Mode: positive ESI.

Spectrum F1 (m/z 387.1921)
51.023 30 C4H3+
53.002 4
53.039 19 C4H5+
54.028 4
55.055 19 C4H7+
56.965 6
57.070 58 C4H9+
65.039 4 C5H5+
71.049 29 C4H7O+
83.049 45 C5H7O+
95.049 19 C6H7O+
98.984 8
99.911 6
101.060 19 C5H9O2+
152.007 5
164.058 5
175.015 100
176.019 5
187.195 5
275.067 12 C13H11N2O5+
331.130 63
387.192 68 C21H27N2O5+ precursor
Call: Ion formula probably C21H27N2O5+. RT 651 s.

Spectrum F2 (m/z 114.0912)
53.003 2 C3HO+
53.039 2 C4H5+
55.018 3 C3H3O+
55.055 11 C4H7+
55.935 4
67.054 2 C5H7+
68.037 2
69.070 9 C5H9+
72.937 10
79.054 13 C6H7+
82.009 2
90.948 3
96.081 4 C6H10N+
114.091 100 C6H12NO+ precursor
Call: [M+H]+ of C6H11NO; best candidate, uncertain: Caprolactam, OC1=NCCCCC1. RT 652 s.
Candidates, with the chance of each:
- 0.58 Caprolactam, OC1=NCCCCC1 as [M+H]+
- 0.04 Aminocaproic acid, NCCCCCC(=O)O as [M+H-H2O]+
- 0.38 none of these

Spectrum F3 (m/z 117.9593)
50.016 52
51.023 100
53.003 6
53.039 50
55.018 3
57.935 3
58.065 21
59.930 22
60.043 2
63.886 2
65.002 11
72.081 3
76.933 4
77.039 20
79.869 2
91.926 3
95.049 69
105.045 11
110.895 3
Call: Unassigned. RT 652 s.

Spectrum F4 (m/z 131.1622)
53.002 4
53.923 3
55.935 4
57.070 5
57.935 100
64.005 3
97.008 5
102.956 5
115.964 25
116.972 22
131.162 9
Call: Reads as inorganic or metal-containing ion. RT 653 s.

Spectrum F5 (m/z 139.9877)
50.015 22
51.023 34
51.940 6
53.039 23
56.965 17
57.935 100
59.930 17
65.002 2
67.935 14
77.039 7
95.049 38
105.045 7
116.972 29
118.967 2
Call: Unassigned. RT 653 s.

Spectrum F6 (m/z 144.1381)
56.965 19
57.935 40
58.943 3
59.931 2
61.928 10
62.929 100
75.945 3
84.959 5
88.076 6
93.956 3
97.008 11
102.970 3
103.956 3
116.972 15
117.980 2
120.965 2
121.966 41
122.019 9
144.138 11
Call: Composition C8H18NO+; not identified further. A better scan would help confirm this. Much of the strong signal is not assigned to this ion. RT 654 s.

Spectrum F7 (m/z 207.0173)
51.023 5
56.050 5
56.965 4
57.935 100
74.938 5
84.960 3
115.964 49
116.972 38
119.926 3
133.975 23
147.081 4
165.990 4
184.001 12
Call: Reads as inorganic or metal-containing ion. RT 654 s.

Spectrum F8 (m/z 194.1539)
51.023 8 C4H3+
55.018 7 C3H3O+
56.965 6
57.071 4 C4H9+
67.055 11 C5H7+
70.065 8 C4H8N+
81.070 8 C6H9+
88.073 5
91.054 6 C7H7+
104.101 6
135.044 5
194.154 100 C12H20NO+ precursor
Call: Ion formula probably C12H20NO+. RT 654 s.
Candidates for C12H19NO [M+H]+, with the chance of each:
- 0.22 N-(1-spiro[2.5]octan-8-yloxyprop-1-enyl)methanimine, C=NC(=CC)OC1CCCCC12CC2
- 0.03 1-isocyanatocycloundecene, O=C=NC1=CCCCCCCCCC1
- 0.03 1-(6-propan-2-yl-2-azaspiro[3.3]heptan-2-yl)prop-2-en-1-one, C=CC(=O)N1CC2(CC(C(C)C)C2)C1
- 0.72 none of these

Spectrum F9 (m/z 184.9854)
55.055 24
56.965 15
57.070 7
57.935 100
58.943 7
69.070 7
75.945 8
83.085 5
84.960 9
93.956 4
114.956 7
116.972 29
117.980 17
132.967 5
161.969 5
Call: Reads as inorganic or metal-containing ion. RT 656 s.

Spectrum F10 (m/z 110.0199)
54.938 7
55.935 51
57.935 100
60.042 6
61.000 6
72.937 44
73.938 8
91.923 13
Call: Reads as inorganic or metal-containing ion. RT 657 s.

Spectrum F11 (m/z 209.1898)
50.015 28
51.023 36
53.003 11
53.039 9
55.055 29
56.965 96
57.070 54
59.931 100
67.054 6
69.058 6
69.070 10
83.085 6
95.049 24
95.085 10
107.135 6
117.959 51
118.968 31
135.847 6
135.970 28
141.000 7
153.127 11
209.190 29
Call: Ion C14H25O+, likely [M+H]+ of C14H24O; structure open. Much of the strong signal is not assigned to this ion. RT 658 s.

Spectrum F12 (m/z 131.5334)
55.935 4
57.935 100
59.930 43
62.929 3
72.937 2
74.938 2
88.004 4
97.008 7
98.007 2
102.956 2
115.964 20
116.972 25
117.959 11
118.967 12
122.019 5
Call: Reads as inorganic or metal-containing ion. RT 658 s.

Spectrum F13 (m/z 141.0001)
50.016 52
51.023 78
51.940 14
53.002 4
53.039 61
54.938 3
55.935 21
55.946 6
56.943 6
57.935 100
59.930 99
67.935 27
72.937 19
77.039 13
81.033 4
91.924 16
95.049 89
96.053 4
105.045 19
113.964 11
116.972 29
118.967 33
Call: Composition C6H5O2S+; not identified further. Much of the strong signal is not assigned to this ion. RT 659 s.

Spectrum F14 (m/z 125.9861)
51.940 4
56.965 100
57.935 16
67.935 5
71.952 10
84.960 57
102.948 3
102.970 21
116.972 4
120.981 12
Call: Reads as inorganic or metal-containing ion. RT 660 s.

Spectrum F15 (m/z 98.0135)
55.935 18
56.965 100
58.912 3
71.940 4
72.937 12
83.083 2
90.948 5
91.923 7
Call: Reads as inorganic or metal-containing ion. RT 660 s.

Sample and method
Species: Homo sapiens
Acquired on: Q Exactive
Clinical group: first episode psychosis
Material: plasma
Data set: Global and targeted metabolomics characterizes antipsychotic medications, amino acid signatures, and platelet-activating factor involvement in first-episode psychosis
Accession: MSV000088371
